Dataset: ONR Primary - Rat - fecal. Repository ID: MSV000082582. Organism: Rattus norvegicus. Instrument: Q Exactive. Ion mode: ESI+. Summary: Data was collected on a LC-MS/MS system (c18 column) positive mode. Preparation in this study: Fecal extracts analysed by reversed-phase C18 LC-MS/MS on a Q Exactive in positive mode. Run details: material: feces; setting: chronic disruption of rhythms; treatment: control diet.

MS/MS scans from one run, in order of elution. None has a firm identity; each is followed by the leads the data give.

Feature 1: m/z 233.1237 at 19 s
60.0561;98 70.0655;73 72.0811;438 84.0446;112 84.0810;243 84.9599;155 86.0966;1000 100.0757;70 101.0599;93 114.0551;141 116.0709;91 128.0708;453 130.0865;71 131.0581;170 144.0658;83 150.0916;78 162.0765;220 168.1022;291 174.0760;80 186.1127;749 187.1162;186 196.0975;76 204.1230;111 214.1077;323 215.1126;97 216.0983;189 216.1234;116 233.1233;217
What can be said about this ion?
Mass differences fit NH3 to 216.0983. Fragments with one fitting formula: 162.0765 C6H12NO4+, 144.0658 C6H10NO3+, 130.0865 C6H12NO2+, 128.0708 C6H10NO2+, 116.0709 C5H10NO2+, 114.0551 C5H8NO2+, 100.0757 C5H10NO+, 84.0446 C4H6NO+, 72.0811 C4H10N+, 70.0655 C4H8N+. No formula scored well. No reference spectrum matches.

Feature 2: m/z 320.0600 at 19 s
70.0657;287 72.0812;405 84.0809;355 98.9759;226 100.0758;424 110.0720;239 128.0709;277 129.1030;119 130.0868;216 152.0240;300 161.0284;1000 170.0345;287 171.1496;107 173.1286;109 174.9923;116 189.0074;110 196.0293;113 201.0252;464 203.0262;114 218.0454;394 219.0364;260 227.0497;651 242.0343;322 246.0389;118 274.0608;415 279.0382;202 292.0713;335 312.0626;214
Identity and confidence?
Fragments with one fitting formula: 130.0868 C6H12NO2+, 128.0709 C6H10NO2+, 100.0758 C5H10NO+, 84.0809 C5H10N+, 72.0812 C4H10N+, 70.0657 C4H8N+. Often a marker: 84.0809 (lysine or pipecolate immonium), 70.0657 (proline immonium); isomers are possible. No formula scored well. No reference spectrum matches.

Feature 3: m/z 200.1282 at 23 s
69.0705;68 [C5H9+] 70.0655;267 [C4H8N+] 72.0812;199 [C4H10N+] 74.0969;120 [C4H12N+] 84.0446;103 [C4H6NO+] 84.0810;141 [C5H10N+] 85.0291;63 [C4H5O2+] 86.0967;186 [C5H12N+] 98.0966;292 [C6H12N+] 100.0759;129 [C5H10NO+] 114.0664;103 126.0555;73 [C6H8NO2+ loss of C4H10O] 128.1071;235 [C7H14NO+ loss of C3H4O2] 129.1022;122 130.0864;88 [C6H12NO2+ loss of C4H6O] 131.0193;122 142.0864;129 [C7H12NO2+ loss of C3H6O] 144.0660;77 [C6H10NO3+ loss of C4H8] 153.1024;211 154.0350;248 154.0869;139 [C8H12NO2+ loss of C2H6O] 154.0982;62 177.0252;191 181.0974;129 182.0299;177 182.0931;157 [C10H14O3+•] 182.1185;85 [C10H16NO2+ loss of H2O] 200.1290;1000 [precursor]
Best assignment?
Ion C10H18NO3+, likely [M+H]+ of C10H17NO3; structure open.
